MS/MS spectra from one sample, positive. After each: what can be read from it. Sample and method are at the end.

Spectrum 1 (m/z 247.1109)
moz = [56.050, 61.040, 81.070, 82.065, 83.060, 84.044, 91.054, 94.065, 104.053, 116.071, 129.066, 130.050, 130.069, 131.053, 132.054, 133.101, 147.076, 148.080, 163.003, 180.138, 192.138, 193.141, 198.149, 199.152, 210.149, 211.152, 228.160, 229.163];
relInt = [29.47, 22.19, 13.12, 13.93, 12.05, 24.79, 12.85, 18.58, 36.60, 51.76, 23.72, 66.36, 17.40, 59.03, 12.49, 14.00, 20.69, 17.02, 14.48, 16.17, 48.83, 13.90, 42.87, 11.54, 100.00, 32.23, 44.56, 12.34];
ion = ["C3H6N+", "", "C6H9+", "C5H8N+", "C4H7N2+", "C4H6NO+", "C7H7+", "C6H8N+", "C4H10NS+", "C5H10NO2+", "C5H9N2O2+", "C5H8NO3+", "", "C6H11OS+", "", "C10H13+", "C5H11N2O3+", "", "", "", "", "", "", "", "", "", "", ""]
Call: Best ion formula, uncertain: C10H19N2O3S+. This spectrum alone may not be enough to confirm it. tR 136 s.
Structure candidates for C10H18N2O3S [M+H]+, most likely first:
- Methionylproline, CSCCC(N)C(=O)N1CCCC1C(=O)O 0.45
- something else 0.55

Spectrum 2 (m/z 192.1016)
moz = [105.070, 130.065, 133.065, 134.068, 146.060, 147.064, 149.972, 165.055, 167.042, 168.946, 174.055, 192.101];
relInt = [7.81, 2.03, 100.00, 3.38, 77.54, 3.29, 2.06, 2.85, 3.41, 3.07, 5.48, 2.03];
ion = ["C8H9+", "", "C9H9O+", "", "C9H8NO+", "", "", "", "", "", "", "C11H14NO2+ (precursor)"]
Call: Best ion formula, uncertain: C11H14NO2+. tR 136 s.

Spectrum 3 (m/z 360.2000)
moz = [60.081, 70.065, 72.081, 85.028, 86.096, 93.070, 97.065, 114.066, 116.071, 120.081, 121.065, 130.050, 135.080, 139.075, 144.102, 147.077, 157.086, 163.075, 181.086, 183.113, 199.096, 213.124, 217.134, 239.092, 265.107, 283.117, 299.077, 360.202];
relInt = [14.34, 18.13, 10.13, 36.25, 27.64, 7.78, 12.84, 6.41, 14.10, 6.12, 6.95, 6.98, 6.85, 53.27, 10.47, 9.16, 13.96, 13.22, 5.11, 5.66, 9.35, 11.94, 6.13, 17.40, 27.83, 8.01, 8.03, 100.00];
ion = ["C3H10N+", "C4H8N+", "C4H10N+", "C4H5O2+", "C5H12N+", "C7H9+", "C6H9O+", "", "C5H10NO2+", "C8H10N+", "C8H9O+", "C5H8NO3+", "C9H11O+", "C8H11O2+", "C7H14NO2+", "", "C8H13O3+", "C10H11O2+", "C10H13O3+", "", "C10H15O4+", "", "", "", "C14H17O5+", "C14H19O6+", "", "C17H30NO7+ (precursor)"]
Call: Ion C17H30NO7+, likely [M+H]+ of C17H29NO7; structure open. Likely class: Fatty Acyls. tR 136 s.

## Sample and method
Species: Homo sapiens
MS platform: Q Exactive
Preparation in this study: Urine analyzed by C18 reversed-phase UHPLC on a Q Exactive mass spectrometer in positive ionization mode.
Run details: material: urine; clinical group: healthy; method: C18 RP-UHPLC positive mode, Q Exactive
Dataset: SEED Grants - - Urine
Tags: GNPS, Urine, SEED Grants, Metabolomics
